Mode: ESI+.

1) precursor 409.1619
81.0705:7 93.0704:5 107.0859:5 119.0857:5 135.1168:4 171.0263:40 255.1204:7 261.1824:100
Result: Best ion formula, uncertain: C22H26NaO6+. Another ion of the same compound would help confirm this. tR 10.8 min.

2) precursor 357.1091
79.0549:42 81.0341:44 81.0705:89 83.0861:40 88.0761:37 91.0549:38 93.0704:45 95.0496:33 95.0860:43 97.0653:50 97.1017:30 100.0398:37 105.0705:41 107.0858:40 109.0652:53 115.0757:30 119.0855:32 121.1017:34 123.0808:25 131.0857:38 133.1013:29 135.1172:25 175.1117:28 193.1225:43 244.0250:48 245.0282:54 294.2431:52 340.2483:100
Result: Small ions: 135.1172 C10H15+, 133.1013 C10H13+, 131.0857 C10H11+, 123.0808 C8H11O+, 121.1017 C9H13+, 119.0855 C9H11+, 115.0757 C6H11O2+, 109.0652 C7H9O+, 107.0858 C8H11+, 105.0705 C8H9+, 100.0398 C4H6NO2+, 97.1017 C7H13+, 97.0653 C6H9O+, 95.0860 C7H11+, 95.0496 C6H7O+, 93.0704 C7H9+, 91.0549 C7H7+, 88.0761 C4H10NO+, 83.0861 C6H11+, 81.0705 C6H9+, 81.0341 C5H5O+, 79.0549 C6H7+. tR 11.2 min.

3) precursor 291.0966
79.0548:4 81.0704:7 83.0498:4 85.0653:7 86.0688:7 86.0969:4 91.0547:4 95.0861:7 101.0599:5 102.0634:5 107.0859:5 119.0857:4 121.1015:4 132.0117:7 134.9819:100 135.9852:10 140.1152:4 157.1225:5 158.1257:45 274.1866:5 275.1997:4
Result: Small ions: 107.0859 C8H11+, 101.0599 C5H9O2+, 95.0861 C7H11+, 85.0653 C5H9O+, 81.0704 C6H9+. tR 11.4 min.

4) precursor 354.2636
71.0862:7[C5H11+] 72.0450:12[C3H6NO+] 81.0704:6[C6H9+] 83.0861:31[C6H11+] 85.1017:4[C6H13+] 95.0859:6[C7H11+] 97.1016:25[C7H13+] 100.0397:83[C4H6NO2+] 109.1015:4[C8H13+] 111.1171:10[C8H15+] 219.2107:6[C16H27+] 226.2528:10[C15H32N+] 237.2211:9[C16H29O+] 308.2581:100 326.2687:19[C19H36NO3+ (CO lost)] 336.2530:6 354.2637:53[precursor]
Result: Composition C20H36NO4+; not identified further. (p = 1.00). tR 11.5 min.

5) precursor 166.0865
103.0547:6[C8H7+ (CH5NO2 lost)] 115.9644:11 116.9721:7 120.0811:100[C8H10N+ (CH2O2 lost)] 124.0872:14 133.9747:5 138.1027:4 142.9670:5 166.0859:4[precursor]
Result: Likely formula C9H11NO2 ([M+H]+, ion C9H12NO2+). A better scan would help confirm this. (p = 0.71). tR 11.7 min.
Possible structures (probability): Phenylalanine, NC(Cc1ccccc1)C(=O)O as [M+H]+ 7%; Cinnamic acid, O=C(O)C=Cc1ccccc1 as [M+NH4]+ 4%; something else 89%

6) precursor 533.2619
70.0660:21[C4H8N+] 72.0817:16[C4H10N+] 81.0706:23[C6H9+] 86.0971:27[C5H12N+] 91.0551:13[C7H7+] 95.0858:17[C7H11+] 102.0549:13[C4H8NO2+] 105.0702:20[C8H9+] 109.1015:21[C8H13+] 160.1851:14 479.5578:16 501.3521:15 516.2537:100
Result: Likely formula C29H38N2O6 ([M+Na]+, ion C29H38N2NaO6+). Another ion of the same compound would help confirm this. (p = 0.89). tR 11.8 min.

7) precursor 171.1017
70.0661:9 72.0451:32 79.0548:33[C6H7+ (C3H8O3 lost)] 81.0706:31[C6H9+ (C3H6O3 lost)] 83.0499:16[C5H7O+ (C4H8O2 lost)] 83.0861:74[C6H11+ (C3H4O3 lost)] 84.0450:42 86.0973:10 88.9535:13 89.0714:32 93.0704:27[C7H9+ (C2H6O3 lost)] 97.0656:10[C6H9O+ (C3H6O2 lost)] 97.1017:100[C7H13+ (C2H2O3 lost)] 107.0860:37[C8H11+ (CH2O2 + H2O lost)] 109.0656:7[C7H9O+ (C2H6O2 lost)] 111.0445:11[C6H7O2+ (C3H8O lost)] 111.0807:26[C7H11O+ (C2H4O2 lost)] 112.0765:8 113.0602:11[C6H9O2+ (C3H6O lost)] 125.0602:7[C7H9O2+ (C2H6O lost)] 125.0968:32[C8H13O+ (CH2O2 lost)] 125.1075:10 128.0626:12 129.0710:10 130.0499:40 143.0855:25 153.0192:12 156.0933:12
Result: Likely formula C9H14O3 ([M+H]+, ion C9H15O3+). (p = 0.81). tR 12.0 min.

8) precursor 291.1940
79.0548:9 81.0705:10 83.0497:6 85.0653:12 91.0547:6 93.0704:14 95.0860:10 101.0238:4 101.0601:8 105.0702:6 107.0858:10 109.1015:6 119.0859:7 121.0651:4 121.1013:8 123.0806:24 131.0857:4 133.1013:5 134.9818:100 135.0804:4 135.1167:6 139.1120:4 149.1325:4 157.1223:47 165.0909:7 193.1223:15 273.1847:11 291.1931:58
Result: Neutral losses: H2O to 273.1847. Small ions: 157.1223 C9H17O2+, 135.1167 C10H15+, 133.1013 C10H13+, 123.0806 C8H11O+, 121.1013 C9H13+, 119.0859 C9H11+, 109.1015 C8H13+, 107.0858 C8H11+, 105.0702 C8H9+, 101.0601 C5H9O2+, 95.0860 C7H11+, 93.0704 C7H9+, 91.0547 C7H7+, 85.0653 C5H9O+, 83.0497 C5H7O+, 81.0705 C6H9+, 79.0548 C6H7+. tR 12.1 min.

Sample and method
Organism or sample type: Streptomyces clavuligerus
MS platform: Q Exactive
Study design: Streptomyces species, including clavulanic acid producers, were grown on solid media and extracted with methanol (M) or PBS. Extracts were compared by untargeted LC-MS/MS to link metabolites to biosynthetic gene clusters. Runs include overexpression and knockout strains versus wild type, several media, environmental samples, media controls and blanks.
Run details: extract: methanol; genotype: nocE overexpression
Study: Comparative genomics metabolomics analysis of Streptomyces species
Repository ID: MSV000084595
